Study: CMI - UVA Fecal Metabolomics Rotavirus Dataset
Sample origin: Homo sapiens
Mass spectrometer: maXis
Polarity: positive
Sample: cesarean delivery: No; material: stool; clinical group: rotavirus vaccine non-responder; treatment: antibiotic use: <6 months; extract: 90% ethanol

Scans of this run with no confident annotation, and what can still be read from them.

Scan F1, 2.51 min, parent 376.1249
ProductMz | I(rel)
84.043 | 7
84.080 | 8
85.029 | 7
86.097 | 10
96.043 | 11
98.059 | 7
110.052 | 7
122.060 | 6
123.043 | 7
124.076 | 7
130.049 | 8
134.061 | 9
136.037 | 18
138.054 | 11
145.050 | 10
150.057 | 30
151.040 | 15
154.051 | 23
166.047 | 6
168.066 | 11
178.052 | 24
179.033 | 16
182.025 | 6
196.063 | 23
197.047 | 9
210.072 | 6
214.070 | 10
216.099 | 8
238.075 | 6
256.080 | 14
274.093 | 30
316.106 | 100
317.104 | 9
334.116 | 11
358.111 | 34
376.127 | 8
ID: Tentative composition C15H22NO10+.

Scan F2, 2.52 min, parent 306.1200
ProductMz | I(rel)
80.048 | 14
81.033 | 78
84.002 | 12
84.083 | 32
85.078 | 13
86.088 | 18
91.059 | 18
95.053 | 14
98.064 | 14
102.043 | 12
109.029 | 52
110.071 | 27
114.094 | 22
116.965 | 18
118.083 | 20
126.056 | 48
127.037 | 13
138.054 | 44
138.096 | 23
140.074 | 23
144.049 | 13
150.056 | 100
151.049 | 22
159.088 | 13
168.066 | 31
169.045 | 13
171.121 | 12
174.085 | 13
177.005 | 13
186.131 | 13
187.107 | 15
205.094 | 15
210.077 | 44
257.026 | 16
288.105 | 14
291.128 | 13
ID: Precursor loses C6H12O6 to 126.056. Fragments with one fitting formula: 168.066 C8H10NO3+, 126.056 C6H8NO2+, 110.071 C5H8N3+, 109.029 C6H5O2+. Often a marker: 110.071 (histidine immonium); isomers are possible.

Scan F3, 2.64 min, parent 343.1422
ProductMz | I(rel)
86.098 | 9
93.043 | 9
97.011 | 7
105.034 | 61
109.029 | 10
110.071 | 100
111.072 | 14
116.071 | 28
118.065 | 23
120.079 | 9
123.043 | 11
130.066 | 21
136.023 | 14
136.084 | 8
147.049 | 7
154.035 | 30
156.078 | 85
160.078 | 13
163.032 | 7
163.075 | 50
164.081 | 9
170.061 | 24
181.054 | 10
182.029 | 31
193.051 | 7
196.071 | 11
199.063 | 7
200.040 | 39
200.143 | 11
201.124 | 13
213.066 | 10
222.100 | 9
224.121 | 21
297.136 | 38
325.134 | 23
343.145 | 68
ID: Precursor loses CH2O2 to 297.136. Fragments with one fitting formula: 118.065 C8H8N+, 116.071 C5H10NO2+, 110.071 C5H8N3+. Often a marker: 110.071 (histidine immonium); isomers are possible.

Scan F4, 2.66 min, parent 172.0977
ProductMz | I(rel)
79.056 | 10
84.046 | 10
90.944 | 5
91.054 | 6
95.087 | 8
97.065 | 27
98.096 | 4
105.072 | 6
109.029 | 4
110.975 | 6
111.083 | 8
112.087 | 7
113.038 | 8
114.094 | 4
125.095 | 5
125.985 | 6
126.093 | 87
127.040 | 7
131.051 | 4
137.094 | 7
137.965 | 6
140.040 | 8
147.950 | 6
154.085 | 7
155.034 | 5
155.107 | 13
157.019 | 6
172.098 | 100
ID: Tentative composition C8H14NO3+.

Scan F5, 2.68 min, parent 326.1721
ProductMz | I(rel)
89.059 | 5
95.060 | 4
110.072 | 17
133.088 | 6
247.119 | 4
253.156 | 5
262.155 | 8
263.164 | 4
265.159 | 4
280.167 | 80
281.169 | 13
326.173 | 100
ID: Ion C15H24N3O5+, likely [M+H]+ of C15H23N3O5; structure open. Class: Carboxylic acids and derivatives.
Chance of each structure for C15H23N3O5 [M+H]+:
- O=C(O)CCCCCCCC(=O)NC(Cc1cnc[nH]1)C(=O)O (in silico) (0.20)
- something else (0.80)
Assigned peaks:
- 326.173 precursor
- 280.167 C14H22N3O3+ (CH2O2 lost)
- 262.155 C14H20N3O2+ (CH2O2 + H2O lost)
- 253.156 C13H21N2O3+ (C2H3NO2 lost)
- 110.072 C5H8N3+
- 95.060 C5H7N2+
- 89.059 C4H9O2+

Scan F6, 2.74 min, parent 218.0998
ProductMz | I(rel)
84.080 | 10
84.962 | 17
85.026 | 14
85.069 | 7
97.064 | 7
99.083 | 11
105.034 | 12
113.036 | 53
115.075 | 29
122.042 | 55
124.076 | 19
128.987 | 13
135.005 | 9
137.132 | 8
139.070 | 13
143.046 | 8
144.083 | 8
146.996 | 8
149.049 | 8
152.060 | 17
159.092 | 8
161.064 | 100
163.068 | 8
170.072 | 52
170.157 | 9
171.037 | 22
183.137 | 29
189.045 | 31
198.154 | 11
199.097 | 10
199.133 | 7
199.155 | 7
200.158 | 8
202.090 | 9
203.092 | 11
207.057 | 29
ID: Unknown.

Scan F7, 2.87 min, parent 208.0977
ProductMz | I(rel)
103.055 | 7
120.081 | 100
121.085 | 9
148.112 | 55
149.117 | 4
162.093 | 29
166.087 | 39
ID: Likely N-acetylphenylalanine, CC(=O)NC(Cc1ccccc1)C(=O)O (C11H13NO3, [M+H]+). Class: Carboxylic acids and derivatives.
Chance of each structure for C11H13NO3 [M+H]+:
- N-acetylphenylalanine, CC(=O)NC(Cc1ccccc1)C(=O)O (0.78)
- 4-benzyl-2-(hydroxymethyl)-1,3-oxazolidin-5-one, O=C1OC(CO)NC1Cc1ccccc1 (0.04)
- something else (0.18)
Assigned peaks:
- 166.087 C9H12NO2+ (C2H2O lost)
- 120.081 C8H10N+ phenylalanine immonium
- 103.055 C8H7+ (C3H7NO3 lost)

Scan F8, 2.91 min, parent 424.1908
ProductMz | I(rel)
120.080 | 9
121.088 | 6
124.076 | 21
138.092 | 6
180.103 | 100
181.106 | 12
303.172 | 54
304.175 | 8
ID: Fragments with one fitting formula: 138.092 C8H12NO+, 124.076 C7H10NO+, 120.080 C8H10N+.
